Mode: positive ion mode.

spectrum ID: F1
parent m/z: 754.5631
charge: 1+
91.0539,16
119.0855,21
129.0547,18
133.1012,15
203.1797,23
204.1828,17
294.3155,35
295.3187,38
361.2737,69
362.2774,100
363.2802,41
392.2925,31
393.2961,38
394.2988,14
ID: By mass alone: 133.1012 C10H13+, 129.0547 C6H9O3+, 119.0855 C9H11+, 91.0539 C7H7+. Often a marker: 91.0539 (benzyl or tropylium); isomers are possible. Retention time: 21.7 min.

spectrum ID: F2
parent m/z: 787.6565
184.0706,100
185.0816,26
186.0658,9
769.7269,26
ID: Best ion formula, uncertain: C45H90N2O6P+. What was isolated is the M+2 isotope of that ion. Retention time: 21.8 min.

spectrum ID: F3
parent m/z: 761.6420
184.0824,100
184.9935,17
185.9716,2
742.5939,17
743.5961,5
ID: Best ion formula, uncertain: C43H88N2O6P+. What was isolated is the M+2 isotope of that ion. Retention time: 21.8 min.

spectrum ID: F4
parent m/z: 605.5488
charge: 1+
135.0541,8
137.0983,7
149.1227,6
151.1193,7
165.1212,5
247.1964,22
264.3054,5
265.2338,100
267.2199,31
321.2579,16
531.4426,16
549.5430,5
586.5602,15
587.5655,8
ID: Composition C39H73O4+; not identified further. This scan alone may not settle the call. Some main peaks are unassigned, so the spectrum may be mixed. Retention time: 22.2 min.

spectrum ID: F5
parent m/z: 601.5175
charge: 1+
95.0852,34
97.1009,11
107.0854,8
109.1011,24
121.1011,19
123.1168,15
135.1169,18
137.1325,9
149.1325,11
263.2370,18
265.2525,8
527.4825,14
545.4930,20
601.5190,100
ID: Best ion formula, uncertain: C39H69O4+. (p = 0.85). Retention time: 22.3 min.
Peaks: 95.0852: C7H11+ | 97.1009: C7H13+ | 107.0854: C8H11+ | 109.1011: C8H13+ | 121.1011: C9H13+ | 123.1168: C9H15+ | 135.1169: C10H15+ | 137.1325: C10H17+ | 149.1325: C11H17+ | 263.2370: C18H31O+ | 265.2525: C18H33O+ | 527.4825: C36H63O2+ | 545.4930: C36H65O3+ | 601.5190: precursor

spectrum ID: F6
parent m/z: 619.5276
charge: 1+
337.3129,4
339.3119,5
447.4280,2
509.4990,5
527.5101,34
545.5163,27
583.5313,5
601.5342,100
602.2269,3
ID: Likely inorganic or metal-containing ion. (p = 0.80). Retention time: 22.3 min.

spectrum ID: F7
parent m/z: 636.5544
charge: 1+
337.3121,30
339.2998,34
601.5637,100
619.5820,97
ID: Best ion formula, uncertain: C39H74NO5+. This scan alone may not settle the call. Some main peaks are unassigned, so the spectrum may be mixed. Retention time: 22.4 min.

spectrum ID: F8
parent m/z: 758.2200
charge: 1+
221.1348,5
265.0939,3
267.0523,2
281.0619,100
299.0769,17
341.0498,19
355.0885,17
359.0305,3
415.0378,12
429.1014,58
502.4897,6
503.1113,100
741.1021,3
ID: Likely siloxane background ion. This scan alone may not settle the call. (p = 0.93). Retention time: 22.6 min.

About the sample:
Species: Homo sapiens
Preparation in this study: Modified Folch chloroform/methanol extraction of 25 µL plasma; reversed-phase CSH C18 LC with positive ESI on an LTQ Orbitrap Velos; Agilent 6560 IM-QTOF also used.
Run details: material: plasma; extract: modified Folch chloroform/methanol; method: LC-MS positive mode, Orbitrap Velos, CSH column
Title: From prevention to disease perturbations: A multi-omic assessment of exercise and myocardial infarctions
